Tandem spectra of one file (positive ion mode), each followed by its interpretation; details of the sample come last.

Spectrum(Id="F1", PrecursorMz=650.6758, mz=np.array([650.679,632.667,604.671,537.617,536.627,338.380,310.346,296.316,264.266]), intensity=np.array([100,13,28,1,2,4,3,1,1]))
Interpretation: Reads as inorganic or metal-containing ion. (p = 0.80). tR 622 s.

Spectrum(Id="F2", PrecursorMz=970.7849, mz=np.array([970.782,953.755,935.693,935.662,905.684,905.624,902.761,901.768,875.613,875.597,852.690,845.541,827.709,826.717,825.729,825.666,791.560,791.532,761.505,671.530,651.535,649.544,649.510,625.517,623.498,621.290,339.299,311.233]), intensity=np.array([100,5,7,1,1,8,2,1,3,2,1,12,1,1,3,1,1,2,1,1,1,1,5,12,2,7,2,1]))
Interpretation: Precursor loses NH3 to 953.755. C63H104NO6+; most likely C63H100O6 as [M+NH4]+. No structure assigned. tR 605 s.

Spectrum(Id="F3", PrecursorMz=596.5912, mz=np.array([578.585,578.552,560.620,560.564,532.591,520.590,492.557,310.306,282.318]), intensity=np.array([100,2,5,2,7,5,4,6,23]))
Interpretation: Reads as inorganic or metal-containing ion. (p = 0.65). tR 607 s.

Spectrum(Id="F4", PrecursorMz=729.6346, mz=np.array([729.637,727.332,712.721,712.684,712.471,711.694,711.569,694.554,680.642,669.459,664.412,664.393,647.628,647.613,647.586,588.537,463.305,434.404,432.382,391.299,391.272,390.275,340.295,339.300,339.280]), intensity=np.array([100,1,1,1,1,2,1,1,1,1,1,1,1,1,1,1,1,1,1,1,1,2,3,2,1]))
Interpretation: Ion formula C45H86NaO5+; adduct and structure open. Another ion of the same compound would help confirm this. tR 583 s.

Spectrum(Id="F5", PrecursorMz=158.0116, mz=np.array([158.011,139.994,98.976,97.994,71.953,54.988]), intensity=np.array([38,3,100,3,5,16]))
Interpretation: Reads as inorganic or metal-containing ion. (p = 0.80). tR 737 s.

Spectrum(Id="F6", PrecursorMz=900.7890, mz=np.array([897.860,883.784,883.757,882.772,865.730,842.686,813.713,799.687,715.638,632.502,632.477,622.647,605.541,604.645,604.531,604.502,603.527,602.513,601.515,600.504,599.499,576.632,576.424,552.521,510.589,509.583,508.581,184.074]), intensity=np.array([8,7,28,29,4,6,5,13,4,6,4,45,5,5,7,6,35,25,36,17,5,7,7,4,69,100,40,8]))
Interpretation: Tentative composition C57H104NO6+. What was isolated is the M+2 isotope of that ion. tR 605 s.

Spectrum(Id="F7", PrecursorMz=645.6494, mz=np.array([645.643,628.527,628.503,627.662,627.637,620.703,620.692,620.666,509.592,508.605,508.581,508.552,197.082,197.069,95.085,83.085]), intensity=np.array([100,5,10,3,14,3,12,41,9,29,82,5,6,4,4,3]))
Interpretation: Reads as inorganic or metal-containing ion. (p = 0.65). tR 596 s.

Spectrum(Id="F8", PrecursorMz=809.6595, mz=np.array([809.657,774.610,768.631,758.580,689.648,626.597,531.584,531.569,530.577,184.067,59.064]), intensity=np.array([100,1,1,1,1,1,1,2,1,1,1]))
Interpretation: Tentative composition C50H90NaO6+. Another ion of the same compound would help confirm this. tR 587 s.

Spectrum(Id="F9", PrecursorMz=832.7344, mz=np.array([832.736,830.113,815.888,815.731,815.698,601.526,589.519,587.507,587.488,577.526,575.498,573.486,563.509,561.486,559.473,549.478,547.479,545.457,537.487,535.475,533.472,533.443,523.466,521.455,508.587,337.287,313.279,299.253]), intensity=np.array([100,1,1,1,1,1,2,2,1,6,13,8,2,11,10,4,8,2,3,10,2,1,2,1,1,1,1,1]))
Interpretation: Ion formula C52H98NO6+; adduct and structure open. Class: Glycerolipids. (p = 1.00). tR 605 s.

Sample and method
Organism or sample type: Mus musculus
This injection: material: dorsal root ganglia; strain: C57BL/6; time: 16 weeks of age; treatment: high-fat diet
Data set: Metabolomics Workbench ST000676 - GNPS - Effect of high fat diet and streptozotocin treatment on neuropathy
